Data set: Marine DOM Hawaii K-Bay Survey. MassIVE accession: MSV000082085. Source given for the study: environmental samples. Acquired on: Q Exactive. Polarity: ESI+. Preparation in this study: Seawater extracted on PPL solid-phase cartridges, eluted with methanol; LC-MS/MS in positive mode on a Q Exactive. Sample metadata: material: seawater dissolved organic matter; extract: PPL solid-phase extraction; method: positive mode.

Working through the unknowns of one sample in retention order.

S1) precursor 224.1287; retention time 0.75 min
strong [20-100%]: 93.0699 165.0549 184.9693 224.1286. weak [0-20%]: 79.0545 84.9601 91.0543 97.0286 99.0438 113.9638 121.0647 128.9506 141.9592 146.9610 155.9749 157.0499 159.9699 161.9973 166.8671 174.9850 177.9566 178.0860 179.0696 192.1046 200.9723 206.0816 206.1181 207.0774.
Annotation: Low-mass fragments fit 121.0647 C8H9O+, 99.0438 C5H7O2+, 97.0286 C5H5O2+, 93.0699 C7H9+, 91.0543 C7H7+, 79.0545 C6H7+. No confident formula. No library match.

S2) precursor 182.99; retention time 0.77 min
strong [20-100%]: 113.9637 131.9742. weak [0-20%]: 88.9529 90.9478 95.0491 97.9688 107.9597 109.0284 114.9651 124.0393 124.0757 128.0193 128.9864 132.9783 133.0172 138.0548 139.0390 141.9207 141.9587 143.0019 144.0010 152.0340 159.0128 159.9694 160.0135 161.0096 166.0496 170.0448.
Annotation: Likely inorganic or metal-containing ion.

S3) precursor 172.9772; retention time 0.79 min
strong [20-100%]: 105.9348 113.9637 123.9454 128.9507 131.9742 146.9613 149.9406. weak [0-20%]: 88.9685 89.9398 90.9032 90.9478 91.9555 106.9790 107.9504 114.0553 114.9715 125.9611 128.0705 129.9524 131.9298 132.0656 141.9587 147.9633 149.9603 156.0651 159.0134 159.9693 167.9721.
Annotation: Likely inorganic or metal-containing ion.

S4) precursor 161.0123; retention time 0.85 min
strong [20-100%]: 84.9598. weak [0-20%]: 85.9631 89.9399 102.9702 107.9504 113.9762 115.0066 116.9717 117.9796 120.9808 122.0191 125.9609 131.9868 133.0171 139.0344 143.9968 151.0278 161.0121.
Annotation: Reads as calcium adduct ion (CaC4H9O4+). This scan alone may not settle the call.

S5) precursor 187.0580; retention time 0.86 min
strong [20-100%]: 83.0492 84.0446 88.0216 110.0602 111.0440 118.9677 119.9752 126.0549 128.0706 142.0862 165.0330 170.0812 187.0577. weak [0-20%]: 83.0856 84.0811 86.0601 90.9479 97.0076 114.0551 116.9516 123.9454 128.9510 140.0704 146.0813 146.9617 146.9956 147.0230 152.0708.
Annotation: Low-mass fragments fit 114.0551 C5H8NO2+, 110.0602 C6H8NO+, 84.0446 C4H6NO+. Commonly read as 84.0446 (glutamate or glutamine fragment), though other structures fit. No confident formula. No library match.

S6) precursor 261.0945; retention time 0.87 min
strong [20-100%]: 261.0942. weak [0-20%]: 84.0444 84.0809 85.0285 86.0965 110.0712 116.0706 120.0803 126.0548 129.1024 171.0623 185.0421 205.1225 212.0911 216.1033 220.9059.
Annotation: Low-mass fragments fit 129.1024 C6H13N2O+, 126.0548 C6H8NO2+, 116.0706 C5H10NO2+, 110.0712 C5H8N3+, 86.0965 C5H12N+, 85.0285 C4H5O2+, 84.0809 C5H10N+, 84.0444 C4H6NO+. Commonly read as 110.0712 (histidine immonium), 86.0965 (leucine or isoleucine immonium), 84.0809 (lysine or pipecolate immonium), though other structures fit. No confident formula. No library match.

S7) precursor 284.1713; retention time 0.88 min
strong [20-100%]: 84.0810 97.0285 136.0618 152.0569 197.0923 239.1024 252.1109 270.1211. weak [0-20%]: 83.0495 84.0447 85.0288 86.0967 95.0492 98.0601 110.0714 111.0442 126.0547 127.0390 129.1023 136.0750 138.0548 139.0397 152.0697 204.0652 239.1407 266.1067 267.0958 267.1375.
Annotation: Low-mass fragments fit 136.0618 C5H6N5+, 129.1023 C6H13N2O+, 110.0714 C5H8N3+, 86.0967 C5H12N+, 84.0810 C5H10N+, 84.0447 C4H6NO+, 83.0495 C5H7O+. Commonly read as 136.0618 (protonated adenine), 110.0714 (histidine immonium), 84.0810 (lysine or pipecolate immonium), though other structures fit. No confident formula. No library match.

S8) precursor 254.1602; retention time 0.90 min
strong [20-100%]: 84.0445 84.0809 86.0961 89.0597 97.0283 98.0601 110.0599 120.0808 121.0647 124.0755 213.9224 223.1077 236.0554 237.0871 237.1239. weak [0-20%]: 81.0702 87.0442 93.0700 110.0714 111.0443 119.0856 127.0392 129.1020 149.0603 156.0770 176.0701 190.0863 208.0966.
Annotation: Likely inorganic or metal-containing ion. This scan alone may not settle the call.

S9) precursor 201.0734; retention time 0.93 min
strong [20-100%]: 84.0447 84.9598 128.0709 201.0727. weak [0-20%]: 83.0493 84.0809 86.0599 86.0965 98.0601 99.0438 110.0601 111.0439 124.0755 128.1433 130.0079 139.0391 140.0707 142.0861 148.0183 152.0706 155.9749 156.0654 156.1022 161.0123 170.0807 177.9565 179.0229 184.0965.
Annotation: Low-mass fragments fit 156.0654 C7H10NO3+, 128.0709 C6H10NO2+, 124.0755 C7H10NO+, 110.0601 C6H8NO+, 98.0601 C5H8NO+, 84.0447 C4H6NO+. Commonly read as 84.0447 (glutamate or glutamine fragment), though other structures fit. No confident formula. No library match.

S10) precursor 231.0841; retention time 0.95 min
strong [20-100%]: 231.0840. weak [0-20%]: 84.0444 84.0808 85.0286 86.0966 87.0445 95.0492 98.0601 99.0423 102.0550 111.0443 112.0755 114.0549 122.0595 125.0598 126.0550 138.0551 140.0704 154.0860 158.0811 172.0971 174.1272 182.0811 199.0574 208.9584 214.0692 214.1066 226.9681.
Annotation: Likely inorganic or metal-containing ion. This scan alone may not settle the call.

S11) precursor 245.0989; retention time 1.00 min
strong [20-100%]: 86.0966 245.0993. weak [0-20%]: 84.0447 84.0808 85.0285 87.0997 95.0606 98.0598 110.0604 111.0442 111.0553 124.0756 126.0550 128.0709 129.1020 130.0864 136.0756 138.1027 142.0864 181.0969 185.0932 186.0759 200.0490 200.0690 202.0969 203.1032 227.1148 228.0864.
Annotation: No confident formula. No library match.

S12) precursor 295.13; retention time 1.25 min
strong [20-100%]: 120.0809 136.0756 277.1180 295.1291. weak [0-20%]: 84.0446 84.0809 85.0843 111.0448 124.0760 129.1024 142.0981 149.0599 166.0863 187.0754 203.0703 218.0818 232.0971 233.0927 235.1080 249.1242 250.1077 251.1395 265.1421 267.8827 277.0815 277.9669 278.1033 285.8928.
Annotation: Likely metal adduct ion.

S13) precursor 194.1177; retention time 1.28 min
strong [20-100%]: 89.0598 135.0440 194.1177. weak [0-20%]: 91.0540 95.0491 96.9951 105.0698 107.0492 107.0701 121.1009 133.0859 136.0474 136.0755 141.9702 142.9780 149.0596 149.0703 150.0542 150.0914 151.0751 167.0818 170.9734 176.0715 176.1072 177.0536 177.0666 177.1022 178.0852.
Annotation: Low-mass fragments fit 107.0492 C7H7O+, 89.0598 C4H9O2+. Commonly read as 89.0598 (polyethylene glycol unit), though other structures fit. No confident formula. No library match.

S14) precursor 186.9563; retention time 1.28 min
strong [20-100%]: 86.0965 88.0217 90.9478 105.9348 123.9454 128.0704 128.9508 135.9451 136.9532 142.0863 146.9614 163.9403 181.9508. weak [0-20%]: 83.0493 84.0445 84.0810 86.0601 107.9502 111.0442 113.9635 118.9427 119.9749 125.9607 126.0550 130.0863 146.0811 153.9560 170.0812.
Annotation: Likely inorganic or metal-containing ion.

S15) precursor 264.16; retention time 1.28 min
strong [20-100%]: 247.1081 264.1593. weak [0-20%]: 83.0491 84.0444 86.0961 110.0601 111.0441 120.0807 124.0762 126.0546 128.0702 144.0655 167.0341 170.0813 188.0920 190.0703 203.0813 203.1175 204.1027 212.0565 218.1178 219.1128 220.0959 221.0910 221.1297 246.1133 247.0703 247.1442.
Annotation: Low-mass fragments fit 170.0813 C8H12NO3+, 144.0655 C6H10NO3+, 124.0762 C7H10NO+, 120.0807 C8H10N+, 111.0441 C6H7O2+, 110.0601 C6H8NO+, 86.0961 C5H12N+, 84.0444 C4H6NO+. Commonly read as 120.0807 (phenylalanine immonium), though other structures fit. No confident formula. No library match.

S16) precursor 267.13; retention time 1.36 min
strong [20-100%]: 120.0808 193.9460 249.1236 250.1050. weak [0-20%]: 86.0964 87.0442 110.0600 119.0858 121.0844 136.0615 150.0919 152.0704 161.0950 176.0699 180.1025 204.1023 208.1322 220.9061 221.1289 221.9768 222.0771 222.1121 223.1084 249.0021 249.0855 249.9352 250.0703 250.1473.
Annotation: No confident formula. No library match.

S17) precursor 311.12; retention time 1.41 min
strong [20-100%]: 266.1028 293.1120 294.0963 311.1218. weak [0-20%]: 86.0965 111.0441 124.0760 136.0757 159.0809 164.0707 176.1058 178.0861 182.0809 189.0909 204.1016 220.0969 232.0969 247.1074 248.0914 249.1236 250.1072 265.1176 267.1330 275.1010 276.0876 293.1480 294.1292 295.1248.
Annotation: Low-mass fragments fit 136.0757 C8H10NO+, 124.0760 C7H10NO+, 111.0441 C6H7O2+, 86.0965 C5H12N+. Commonly read as 136.0757 (tyrosine immonium), though other structures fit. No confident formula. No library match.

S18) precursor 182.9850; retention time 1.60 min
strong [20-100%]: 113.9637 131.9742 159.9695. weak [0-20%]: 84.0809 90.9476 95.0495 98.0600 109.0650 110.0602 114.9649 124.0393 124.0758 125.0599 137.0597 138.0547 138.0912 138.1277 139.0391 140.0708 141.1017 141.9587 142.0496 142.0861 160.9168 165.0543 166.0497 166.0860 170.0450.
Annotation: Likely inorganic or metal-containing ion. This scan alone may not settle the call.

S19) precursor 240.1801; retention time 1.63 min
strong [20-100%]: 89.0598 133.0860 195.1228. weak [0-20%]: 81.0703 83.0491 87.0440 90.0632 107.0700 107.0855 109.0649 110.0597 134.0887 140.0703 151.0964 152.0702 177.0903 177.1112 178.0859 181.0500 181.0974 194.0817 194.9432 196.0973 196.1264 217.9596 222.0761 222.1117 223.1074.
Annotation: No confident formula. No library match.
